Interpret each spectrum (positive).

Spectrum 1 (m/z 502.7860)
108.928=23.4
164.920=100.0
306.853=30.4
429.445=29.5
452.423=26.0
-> Likely inorganic or metal-containing ion. RT = 8.7 min CE 50.

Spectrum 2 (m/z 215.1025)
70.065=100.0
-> C9H15N2O4+; most likely C9H14N2O4 as [M+H]+. No structure assigned. The spectrum may be mixed. RT = 8.7 min CE 50.
Peaks: 70.065 = C4H8N+ (loss of C5H7NO4)

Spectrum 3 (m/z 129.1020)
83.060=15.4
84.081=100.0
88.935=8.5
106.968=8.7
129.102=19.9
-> C6H13N2O+; most likely C6H12N2O as [M+H]+. No structure assigned. Likely class: Carboxylic acids and derivatives. RT = 8.7 min CE 50.
Peaks: 83.060 = C4H7N2+ (loss of C2H6O) | 84.081 = C5H10N+ (loss of CH3NO) | 129.102 = C6H13N2O+ precursor
Structure candidates for C6H12N2O [M+H]+, most likely first: 0.13 NC1CCCCNC1=O | 0.87 something else

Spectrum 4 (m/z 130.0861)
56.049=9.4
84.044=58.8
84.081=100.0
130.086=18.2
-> [M+H]+ of C6H11NO2; best candidate, uncertain: Pipecolic acid, O=C(O)C1CCCCN1. Likely class: Carboxylic acids and derivatives. RT = 8.7 min CE 50.
Peaks: 56.049 = C3H6N+ (loss of C3H6O2) | 84.044 = C4H6NO+ (loss of C2H6O) | 84.081 = C5H10N+ (loss of CH2O2) | 130.086 = C6H12NO2+ precursor
Structure candidates for C6H11NO2 [M+H]+, most likely first: 0.70 Pipecolic acid, O=C(O)C1CCCCN1 | 0.30 something else

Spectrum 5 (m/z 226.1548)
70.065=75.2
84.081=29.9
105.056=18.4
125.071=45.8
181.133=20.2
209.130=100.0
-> C11H20N3O2+; most likely C11H19N3O2 as [M+H]+. No structure assigned. Likely class: Carboxylic acids and derivatives. RT = 8.7 min CE 50.
Peaks: 70.065 = C4H8N+ (loss of C7H12N2O2) | 84.081 = C5H10N+ (loss of C6H10N2O2) | 125.071 = C6H9N2O+ (loss of C5H11NO) | 181.133 = C10H17N2O+ (loss of CH3NO)
Structure candidates for C11H19N3O2 [M+H]+, most likely first: 0.30 NCCCCC1NC(=O)C2CCCN2C1=O | 0.70 something else

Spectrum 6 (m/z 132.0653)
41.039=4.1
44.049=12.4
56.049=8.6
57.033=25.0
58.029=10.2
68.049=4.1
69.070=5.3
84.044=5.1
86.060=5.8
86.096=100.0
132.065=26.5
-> Composition C5H10NO3+; not identified further. Some main peaks are unassigned, so the spectrum may be mixed. The spectrum may be mixed. RT = 8.8 min CE 50.

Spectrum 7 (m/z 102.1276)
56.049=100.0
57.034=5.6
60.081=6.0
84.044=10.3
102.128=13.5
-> Composition C6H16N+; not identified further. The spectrum may be mixed. RT = 8.7 min CE 50.

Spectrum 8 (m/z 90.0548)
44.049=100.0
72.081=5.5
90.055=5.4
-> [M+H]+ of C3H7NO2; best candidate, uncertain: Alanine, CC(N)C(=O)O. Likely class: Carboxylic acids and derivatives. RT = 8.8 min CE 50.
Peaks: 44.049 = C2H6N+ (loss of CH2O2) | 90.055 = C3H8NO2+ precursor
Structure candidates for C3H7NO2 [M+H]+, most likely first: 0.51 Alanine, CC(N)C(=O)O | 0.13 Sarcosine, CNCC(=O)O | 0.36 something else

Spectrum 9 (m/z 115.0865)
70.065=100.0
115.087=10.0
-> Composition C5H11N2O+; not identified further. Likely class: Carboxylic acids and derivatives. RT = 8.7 min CE 50.
Peaks: 70.065 = C4H8N+ (loss of CH3NO) | 115.087 = C5H11N2O+ precursor
Structure candidates, most likely first: 0.26 Ornithine, NCCCC(N)C(=O)O as [M+H-H2O]+ | 0.06 prolinamide, NC(=O)C1CCCN1 as [M+H]+ | 0.03 3-aminopiperidin-2-one, NC1CCCNC1=O as [M+H]+ | 0.65 something else

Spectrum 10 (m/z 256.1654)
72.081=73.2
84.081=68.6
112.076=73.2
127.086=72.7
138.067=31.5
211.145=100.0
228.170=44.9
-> Composition C12H22N3O3+; not identified further. RT = 8.7 min CE 50.
Peaks: 72.081 = C4H10N+ (loss of C8H12N2O3) | 84.081 = C5H10N+ (loss of C7H12N2O3) | 112.076 = C6H10NO+ (loss of C6H12N2O2) | 127.086 = C6H11N2O+ (loss of C6H11NO2) | 138.067 = C6H8N3O+ (loss of C6H14O2) | 228.170 = C11H22N3O2+ (loss of CO)

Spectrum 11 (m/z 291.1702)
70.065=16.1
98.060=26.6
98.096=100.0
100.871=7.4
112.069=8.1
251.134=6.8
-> [M+H]+ of C16H22N2O3; a weak lead is ethyl piperidinoacetylaminobenzoate, CCOC(=O)c1ccc(NC(=O)CN2CCCCC2)cc1 or something close to it. Likely class: Benzene and substituted derivatives. RT = 8.7 min CE 50.
Peaks: 70.065 = C4H8N+ | 98.060 = C5H8NO+ (loss of C11H15NO2) | 98.096 = C6H12N+ (loss of C10H11NO3)
Structure candidates for C16H22N2O3 [M+H]+, most likely first: 0.37 ethyl piperidinoacetylaminobenzoate, CCOC(=O)c1ccc(NC(=O)CN2CCCCC2)cc1 | 0.05 CN1CCCCC1C(=O)NC(Cc1ccccc1)C(=O)O | 0.58 something else

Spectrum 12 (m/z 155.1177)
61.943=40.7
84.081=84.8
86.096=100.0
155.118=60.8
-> C8H15N2O+; most likely C8H14N2O as [M+H]+. No structure assigned. RT = 8.7 min CE 50.
Peaks: 84.081 = C5H10N+ (loss of C3H5NO) | 86.096 = C5H12N+ (loss of C3H3NO) | 155.118 = C8H15N2O+ precursor

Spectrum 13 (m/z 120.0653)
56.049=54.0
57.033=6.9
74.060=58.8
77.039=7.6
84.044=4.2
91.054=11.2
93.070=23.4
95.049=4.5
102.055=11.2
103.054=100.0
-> Composition C4H10NO3+; not identified further. RT = 8.7 min CE 50.

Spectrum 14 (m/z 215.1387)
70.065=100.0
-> [M+H]+ of C10H18N2O3; probably H-Pro-Val-OH, CC(C)C(NC(=O)C1CCCN1)C(=O)O or a near isomer. Likely class: Carboxylic acids and derivatives. RT = 8.8 min CE 50.
Peaks: 70.065 = C4H8N+ (loss of C6H11NO3)
Structure candidates for C10H18N2O3 [M+H]+, most likely first: 0.77 H-Pro-Val-OH, CC(C)C(NC(=O)C1CCCN1)C(=O)O | 0.23 something else

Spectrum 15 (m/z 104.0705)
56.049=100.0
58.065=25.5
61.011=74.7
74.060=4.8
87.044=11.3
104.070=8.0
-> C4H10NO2+; most likely C4H9NO2 as [M+H]+. No structure assigned. RT = 8.7 min CE 50.
Peaks: 56.049 = C3H6N+ (loss of CH4O2) | 58.065 = C3H8N+ (loss of CH2O2) | 74.060 = C3H8NO+ (loss of CH2O) | 87.044 = C4H7O2+ (loss of NH3) | 104.070 = C4H10NO2+ precursor
Structure candidates for C4H9NO2 [M+H]+, most likely first: 0.11 (3-aminooxetan-3-yl)methanol, NC1(CO)COC1 | 0.89 something else

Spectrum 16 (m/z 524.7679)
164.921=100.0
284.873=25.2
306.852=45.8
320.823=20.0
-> Likely inorganic or metal-containing ion. RT = 8.7 min CE 50.

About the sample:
Acquired on: Thermo Orbitrap Exploris 240
Run type: blank
Sample metadata: material: Bacterial cells
Study: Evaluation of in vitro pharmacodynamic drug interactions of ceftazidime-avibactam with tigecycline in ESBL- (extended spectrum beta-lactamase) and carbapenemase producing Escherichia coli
